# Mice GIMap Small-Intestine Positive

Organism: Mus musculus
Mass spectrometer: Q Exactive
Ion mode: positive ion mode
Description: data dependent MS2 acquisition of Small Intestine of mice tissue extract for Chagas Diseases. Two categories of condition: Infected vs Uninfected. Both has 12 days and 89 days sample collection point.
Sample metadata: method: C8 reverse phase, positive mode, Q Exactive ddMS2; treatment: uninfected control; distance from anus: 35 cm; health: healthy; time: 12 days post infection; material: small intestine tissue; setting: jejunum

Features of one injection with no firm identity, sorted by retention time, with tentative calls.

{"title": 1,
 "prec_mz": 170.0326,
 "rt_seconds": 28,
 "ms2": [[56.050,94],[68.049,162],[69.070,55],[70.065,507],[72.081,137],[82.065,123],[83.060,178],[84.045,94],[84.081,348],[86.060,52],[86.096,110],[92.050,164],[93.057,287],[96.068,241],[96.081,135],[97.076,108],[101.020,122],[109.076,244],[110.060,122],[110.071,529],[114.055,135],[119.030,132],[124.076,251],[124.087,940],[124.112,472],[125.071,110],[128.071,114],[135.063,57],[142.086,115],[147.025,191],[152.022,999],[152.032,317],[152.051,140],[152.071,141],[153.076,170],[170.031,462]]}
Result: Ion formula C4H9KN3O2+; adduct and structure open. This ion alone may not settle the call.

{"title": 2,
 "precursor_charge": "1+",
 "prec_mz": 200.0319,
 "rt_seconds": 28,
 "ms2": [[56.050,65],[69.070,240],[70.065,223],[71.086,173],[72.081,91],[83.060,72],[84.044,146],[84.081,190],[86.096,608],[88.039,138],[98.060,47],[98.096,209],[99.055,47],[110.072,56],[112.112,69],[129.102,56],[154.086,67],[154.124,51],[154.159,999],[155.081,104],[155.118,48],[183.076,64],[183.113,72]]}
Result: Ion formula C6H11KNO4+; adduct and structure open. This ion alone may not settle the call.

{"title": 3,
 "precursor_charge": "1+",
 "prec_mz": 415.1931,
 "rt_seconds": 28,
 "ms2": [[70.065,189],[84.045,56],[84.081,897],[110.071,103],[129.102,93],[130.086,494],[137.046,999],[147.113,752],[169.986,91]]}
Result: Low-mass fragments fit 147.113 C6H15N2O2+, 137.046 C5H5N4O+, 130.086 C6H12NO2+, 129.102 C6H13N2O+, 110.071 C5H8N3+, 84.081 C5H10N+, 84.045 C4H6NO+, 70.065 C4H8N+. Tentative formulas, best first: C16H27N6O7+ (90% of fragment height); C16H35N2O6S2+ (91% of fragment height). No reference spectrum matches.

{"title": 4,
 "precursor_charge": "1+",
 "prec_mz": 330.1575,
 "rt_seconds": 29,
 "ms2": [[55.055,56,"C4H7+"],[56.050,45,"C3H6N+"],[60.056,40],[70.065,999,"C4H8N+"],[71.069,67],[72.081,461,"C4H10N+"],[84.044,165,"C4H6NO+"],[84.081,480,"C5H10N+"],[86.096,314,"C5H12N+"],[88.039,51,"C3H6NO2+"],[102.055,65,"C4H8NO2+"],[110.071,109,"C5H8N3+"],[116.071,255,"C5H10NO2+"],[129.102,202,"C6H13N2O+"],[137.046,90],[164.930,344],[175.119,51],[180.904,63],[182.903,51],[196.878,211],[213.087,41],[231.098,53],[330.159,213,"precursor"]]}
Result: Best ion formula, uncertain: C16H25KN3O2+. This ion alone may not settle the call. Confidence 0.55.

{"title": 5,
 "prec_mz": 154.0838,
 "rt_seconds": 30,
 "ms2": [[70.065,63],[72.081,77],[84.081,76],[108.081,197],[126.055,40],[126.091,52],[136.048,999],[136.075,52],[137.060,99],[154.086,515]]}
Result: Low-mass fragments fit 84.081 C5H10N+, 72.081 C4H10N+, 70.065 C4H8N+. No confident formula. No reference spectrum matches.

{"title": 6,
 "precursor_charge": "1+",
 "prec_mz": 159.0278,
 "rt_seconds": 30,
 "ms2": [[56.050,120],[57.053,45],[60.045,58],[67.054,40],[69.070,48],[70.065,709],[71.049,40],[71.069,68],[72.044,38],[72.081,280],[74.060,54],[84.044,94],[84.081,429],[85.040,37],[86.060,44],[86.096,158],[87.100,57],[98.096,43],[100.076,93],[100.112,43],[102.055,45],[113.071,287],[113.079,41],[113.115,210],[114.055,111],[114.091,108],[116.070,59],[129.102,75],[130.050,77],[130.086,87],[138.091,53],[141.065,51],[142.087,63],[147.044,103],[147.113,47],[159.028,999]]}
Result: Low-mass fragments fit 85.040 C3H5N2O+, 71.049 C4H7O+. No confident formula. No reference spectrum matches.

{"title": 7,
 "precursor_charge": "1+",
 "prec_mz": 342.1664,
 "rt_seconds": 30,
 "ms2": [[70.065,999,"C4H8N+"],[84.044,50,"C4H6NO+"],[110.071,50,"C5H8N3+"],[116.071,154,"C5H10NO2+"],[199.108,189,"C9H15N2O3+"],[227.103,395,"C10H15N2O4+"],[342.166,84,"precursor"]]}
Result: [M+H]+ of C15H23N3O6; probably Pro-Glu-Pro, O=C(O)CCC(NC(=O)C1CCCN1)C(=O)N1CCCC1C(=O)O or a near isomer. Likely class: Polypeptides. Confidence 0.73.
Structure candidates for C15H23N3O6 [M+H]+, most likely first: 73% Pro-Glu-Pro, O=C(O)CCC(NC(=O)C1CCCN1)C(=O)N1CCCC1C(=O)O; 27% other

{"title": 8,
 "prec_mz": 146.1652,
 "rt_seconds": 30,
 "ms2": [[58.065,76,"C3H8N+"],[60.081,64,"C3H10N+"],[72.081,999,"C4H10N+ (*CCCCN)"],[84.081,100],[87.044,167],[91.054,133],[112.112,241],[119.049,232],[129.139,65,"C7H17N2+"]]}
Result: Likely spermidine, NCCCCNCCCN (C7H19N3, [M+H]+). Likely class: Organonitrogen compounds. Confidence 0.90.
Structure candidates for C7H19N3 [M+H]+, most likely first: 90% spermidine, NCCCCNCCCN; 10% other

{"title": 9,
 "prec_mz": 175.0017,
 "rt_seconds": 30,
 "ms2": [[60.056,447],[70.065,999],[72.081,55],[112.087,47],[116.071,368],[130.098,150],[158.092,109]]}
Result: No confident formula. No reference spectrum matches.

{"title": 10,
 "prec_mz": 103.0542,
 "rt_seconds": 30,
 "ms2": [[51.023,12,"C4H3+"],[53.039,172,"C4H5+"],[57.053,26],[77.039,60,"C6H5+"],[81.034,14],[84.081,11],[85.048,8],[86.060,16],[86.097,13],[95.049,186],[103.054,999,"precursor"]]}
Result: Ion formula C8H7+; adduct and structure open. Confidence 1.00.

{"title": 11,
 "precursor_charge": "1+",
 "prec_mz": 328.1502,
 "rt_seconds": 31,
 "ms2": [[70.065,999,"C4H8N+"],[72.081,45,"C4H10N+"],[84.081,70,"C5H10N+"],[86.096,44,"C5H12N+"],[110.071,112,"C5H8N3+"],[116.071,237,"C5H10NO2+"],[180.904,206],[185.092,106,"C8H13N2O3+"],[213.087,292,"C9H13N2O4+"],[231.098,69,"C9H15N2O5+"],[328.153,90,"precursor"]]}
Result: [M+H]+ of C14H21N3O6; a weak lead is Pro-Asp-Pro, O=C(O)CC(NC(=O)C1CCCN1)C(=O)N1CCCC1C(=O)O or something close to it. Confidence 0.61.
Structure candidates for C14H21N3O6 [M+H]+, most likely first: 61% Pro-Asp-Pro, O=C(O)CC(NC(=O)C1CCCN1)C(=O)N1CCCC1C(=O)O; 39% other

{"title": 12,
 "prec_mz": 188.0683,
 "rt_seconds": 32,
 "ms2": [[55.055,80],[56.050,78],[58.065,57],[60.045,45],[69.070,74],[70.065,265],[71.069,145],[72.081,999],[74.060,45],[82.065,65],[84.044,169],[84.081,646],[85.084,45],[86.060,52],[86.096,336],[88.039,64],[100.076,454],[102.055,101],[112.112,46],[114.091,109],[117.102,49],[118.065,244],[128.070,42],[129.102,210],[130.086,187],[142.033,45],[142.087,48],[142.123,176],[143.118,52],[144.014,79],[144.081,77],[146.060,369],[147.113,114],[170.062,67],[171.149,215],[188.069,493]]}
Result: Best ion formula, uncertain: C9H11NNaO2+. This ion alone may not settle the call.

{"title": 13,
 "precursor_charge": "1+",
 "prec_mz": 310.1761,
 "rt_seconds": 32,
 "ms2": [[70.065,999,"C4H8N+"],[84.044,53,"C4H6NO+"],[84.081,119,"C5H10N+"],[86.096,60,"C5H12N+"],[98.060,154,"C5H8NO+"],[116.071,162,"C5H10NO2+"],[126.055,100,"C6H8NO2+"],[129.102,40,"C6H13N2O+"],[136.076,77,"C8H10NO+"],[195.113,82,"C10H15N2O2+"],[213.123,432,"C10H17N2O3+"],[310.176,361,"precursor"]]}
Result: [M+H]+ of C15H23N3O4; probably Pro-Pro-Pro, O=C(O)C1CCCN1C(=O)C1CCCN1C(=O)C1CCCN1 or a near isomer. Confidence 0.78.
Structure candidates for C15H23N3O4 [M+H]+, most likely first: 78% Pro-Pro-Pro, O=C(O)C1CCCN1C(=O)C1CCCN1C(=O)C1CCCN1; 22% other

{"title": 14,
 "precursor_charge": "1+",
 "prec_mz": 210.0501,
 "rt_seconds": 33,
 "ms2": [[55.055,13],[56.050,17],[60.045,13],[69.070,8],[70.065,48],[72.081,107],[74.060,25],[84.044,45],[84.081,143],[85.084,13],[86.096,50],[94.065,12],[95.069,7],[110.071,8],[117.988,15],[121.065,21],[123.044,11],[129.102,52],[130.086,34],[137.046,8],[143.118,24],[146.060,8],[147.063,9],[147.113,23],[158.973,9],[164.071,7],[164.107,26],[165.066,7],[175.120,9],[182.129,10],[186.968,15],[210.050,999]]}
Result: Low-mass fragments fit 137.046 C5H5N4O+, 110.071 C5H8N3+, 84.044 C4H6NO+, 74.060 C3H8NO+, 60.045 C2H6NO+, 56.050 C3H6N+, 55.055 C4H7+. No confident formula. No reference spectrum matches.

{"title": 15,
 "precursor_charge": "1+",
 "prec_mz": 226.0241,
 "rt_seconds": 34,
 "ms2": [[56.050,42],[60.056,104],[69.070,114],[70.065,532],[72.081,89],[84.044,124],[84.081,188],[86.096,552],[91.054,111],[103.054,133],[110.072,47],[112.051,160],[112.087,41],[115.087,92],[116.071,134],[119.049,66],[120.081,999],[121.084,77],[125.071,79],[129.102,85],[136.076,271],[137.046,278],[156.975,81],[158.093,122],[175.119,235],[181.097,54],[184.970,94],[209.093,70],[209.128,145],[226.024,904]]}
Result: Low-mass fragments fit 137.046 C5H5N4O+, 112.051 C4H6N3O+. No confident formula. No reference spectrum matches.

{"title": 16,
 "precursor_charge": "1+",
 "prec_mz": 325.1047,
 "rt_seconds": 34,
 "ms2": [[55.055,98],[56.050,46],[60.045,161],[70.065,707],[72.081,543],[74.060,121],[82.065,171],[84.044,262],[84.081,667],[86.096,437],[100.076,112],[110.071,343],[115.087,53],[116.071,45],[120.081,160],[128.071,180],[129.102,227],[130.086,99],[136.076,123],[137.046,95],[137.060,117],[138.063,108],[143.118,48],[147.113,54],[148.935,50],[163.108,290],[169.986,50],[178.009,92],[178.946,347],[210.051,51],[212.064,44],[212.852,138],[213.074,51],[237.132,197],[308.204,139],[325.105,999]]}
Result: Low-mass fragments fit 147.113 C6H15N2O2+, 143.118 C7H15N2O+, 137.046 C5H5N4O+, 136.076 C8H10NO+, 130.086 C6H12NO2+, 129.102 C6H13N2O+, 128.071 C6H10NO2+, 120.081 C8H10N+, 116.071 C5H10NO2+, 115.087 C5H11N2O+, 110.071 C5H8N3+, 100.076 C5H10NO+, 86.096 C5H12N+, 84.081 C5H10N+, 84.044 C4H6NO+, 82.065 C5H8N+, 74.060 C3H8NO+, 72.081 C4H10N+, 70.065 C4H8N+, 60.045 C2H6NO+, 56.050 C3H6N+, 55.055 C4H7+. No confident formula. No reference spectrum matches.
